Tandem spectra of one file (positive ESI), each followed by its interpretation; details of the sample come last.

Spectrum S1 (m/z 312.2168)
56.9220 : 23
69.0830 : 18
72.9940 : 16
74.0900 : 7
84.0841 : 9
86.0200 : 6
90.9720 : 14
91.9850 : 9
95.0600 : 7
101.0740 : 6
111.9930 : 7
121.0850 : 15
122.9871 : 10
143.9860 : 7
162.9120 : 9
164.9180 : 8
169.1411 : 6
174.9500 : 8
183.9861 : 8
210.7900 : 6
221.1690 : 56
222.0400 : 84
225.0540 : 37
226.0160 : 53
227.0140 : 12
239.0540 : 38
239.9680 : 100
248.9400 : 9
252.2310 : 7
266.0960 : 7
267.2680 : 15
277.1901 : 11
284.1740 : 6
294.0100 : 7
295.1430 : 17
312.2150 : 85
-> Best ion formula, uncertain: C17H30NO4+. This scan alone may not settle the call. Much of the strong signal is not assigned to this ion. Eluted at 801 s.

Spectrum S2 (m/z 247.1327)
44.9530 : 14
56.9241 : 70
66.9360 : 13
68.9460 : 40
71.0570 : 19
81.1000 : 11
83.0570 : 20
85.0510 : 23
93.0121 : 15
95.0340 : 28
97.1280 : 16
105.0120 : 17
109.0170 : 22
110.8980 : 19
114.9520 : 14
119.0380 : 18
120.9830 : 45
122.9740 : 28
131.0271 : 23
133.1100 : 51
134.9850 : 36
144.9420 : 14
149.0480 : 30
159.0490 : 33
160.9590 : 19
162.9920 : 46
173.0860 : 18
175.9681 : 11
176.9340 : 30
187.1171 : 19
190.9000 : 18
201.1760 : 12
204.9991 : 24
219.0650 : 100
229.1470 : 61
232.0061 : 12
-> Best ion formula, uncertain: C15H19O3+. This ion alone may not settle the call. Much of the strong signal is not assigned to this ion. Eluted at 801 s.

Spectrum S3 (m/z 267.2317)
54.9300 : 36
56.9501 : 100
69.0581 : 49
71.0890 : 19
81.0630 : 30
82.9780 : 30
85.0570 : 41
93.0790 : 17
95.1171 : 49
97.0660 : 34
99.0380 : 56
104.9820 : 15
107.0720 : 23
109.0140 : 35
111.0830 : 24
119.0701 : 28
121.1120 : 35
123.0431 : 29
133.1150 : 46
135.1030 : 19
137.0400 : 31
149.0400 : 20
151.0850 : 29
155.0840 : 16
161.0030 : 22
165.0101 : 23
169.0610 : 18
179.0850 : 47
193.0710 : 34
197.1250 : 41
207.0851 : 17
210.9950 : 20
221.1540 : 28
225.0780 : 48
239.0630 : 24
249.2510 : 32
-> Formula: undetermined. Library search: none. Eluted at 801 s.

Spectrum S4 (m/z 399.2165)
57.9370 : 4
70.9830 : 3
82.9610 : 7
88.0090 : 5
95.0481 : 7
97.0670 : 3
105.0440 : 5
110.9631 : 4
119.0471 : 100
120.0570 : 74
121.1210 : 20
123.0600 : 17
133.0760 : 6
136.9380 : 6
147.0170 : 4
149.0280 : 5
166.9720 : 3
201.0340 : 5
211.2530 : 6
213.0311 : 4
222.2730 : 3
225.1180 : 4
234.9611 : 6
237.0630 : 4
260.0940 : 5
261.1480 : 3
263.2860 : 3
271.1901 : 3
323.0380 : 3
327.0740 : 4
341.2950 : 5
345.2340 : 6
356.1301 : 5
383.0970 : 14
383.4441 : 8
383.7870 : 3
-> Best ion formula, uncertain: C24H31O5+. Much of the strong signal is not assigned to this ion. Eluted at 802 s.

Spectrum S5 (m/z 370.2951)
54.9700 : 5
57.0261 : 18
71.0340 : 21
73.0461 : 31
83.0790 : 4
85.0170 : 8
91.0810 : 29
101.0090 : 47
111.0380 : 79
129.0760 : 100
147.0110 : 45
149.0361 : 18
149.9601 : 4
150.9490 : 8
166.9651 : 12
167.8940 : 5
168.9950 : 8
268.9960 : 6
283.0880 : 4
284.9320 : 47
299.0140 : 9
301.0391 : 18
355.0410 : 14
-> Ion formula C21H40NO4+; adduct and structure open. This scan alone may not settle the call. Much of the strong signal is not assigned to this ion. Eluted at 802 s.

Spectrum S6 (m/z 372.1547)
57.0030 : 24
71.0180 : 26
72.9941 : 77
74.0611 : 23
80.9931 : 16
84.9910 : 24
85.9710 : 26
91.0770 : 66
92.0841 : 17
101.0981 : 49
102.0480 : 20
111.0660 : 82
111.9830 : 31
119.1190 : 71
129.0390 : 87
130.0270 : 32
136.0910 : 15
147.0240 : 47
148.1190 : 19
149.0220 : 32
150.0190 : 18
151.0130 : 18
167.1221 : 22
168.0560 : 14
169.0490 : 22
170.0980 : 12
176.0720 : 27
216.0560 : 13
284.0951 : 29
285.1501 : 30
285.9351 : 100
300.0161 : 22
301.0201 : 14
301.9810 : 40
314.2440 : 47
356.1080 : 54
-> Formula: undetermined. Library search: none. Eluted at 802 s.

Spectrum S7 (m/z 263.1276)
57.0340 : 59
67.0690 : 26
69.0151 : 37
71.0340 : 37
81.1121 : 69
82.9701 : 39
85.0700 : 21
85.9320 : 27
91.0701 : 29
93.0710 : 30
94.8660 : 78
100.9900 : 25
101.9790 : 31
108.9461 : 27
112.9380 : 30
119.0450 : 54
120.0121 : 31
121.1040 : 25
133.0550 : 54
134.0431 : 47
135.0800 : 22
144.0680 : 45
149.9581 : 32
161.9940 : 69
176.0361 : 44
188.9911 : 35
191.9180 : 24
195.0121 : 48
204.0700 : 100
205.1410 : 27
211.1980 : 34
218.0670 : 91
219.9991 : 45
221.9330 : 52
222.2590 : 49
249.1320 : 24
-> Best ion formula, uncertain: C15H19O4+. Much of the strong signal is not assigned to this ion. Eluted at 802 s.

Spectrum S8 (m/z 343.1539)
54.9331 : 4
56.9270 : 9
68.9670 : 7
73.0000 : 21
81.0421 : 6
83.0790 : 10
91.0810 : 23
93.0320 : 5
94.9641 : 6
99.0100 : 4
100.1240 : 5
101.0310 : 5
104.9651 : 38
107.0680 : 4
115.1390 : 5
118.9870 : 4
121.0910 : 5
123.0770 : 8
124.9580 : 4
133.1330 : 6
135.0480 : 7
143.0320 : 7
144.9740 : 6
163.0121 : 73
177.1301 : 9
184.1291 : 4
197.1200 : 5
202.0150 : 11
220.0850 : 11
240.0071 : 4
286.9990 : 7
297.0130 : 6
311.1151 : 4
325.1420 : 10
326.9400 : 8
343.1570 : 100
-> Neutral losses: H2O to 325.1420. Formula: undetermined. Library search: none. Eluted at 801 s.

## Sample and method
Source: Homo sapiens
Instrument: Orbitrap Eclipse
Preparation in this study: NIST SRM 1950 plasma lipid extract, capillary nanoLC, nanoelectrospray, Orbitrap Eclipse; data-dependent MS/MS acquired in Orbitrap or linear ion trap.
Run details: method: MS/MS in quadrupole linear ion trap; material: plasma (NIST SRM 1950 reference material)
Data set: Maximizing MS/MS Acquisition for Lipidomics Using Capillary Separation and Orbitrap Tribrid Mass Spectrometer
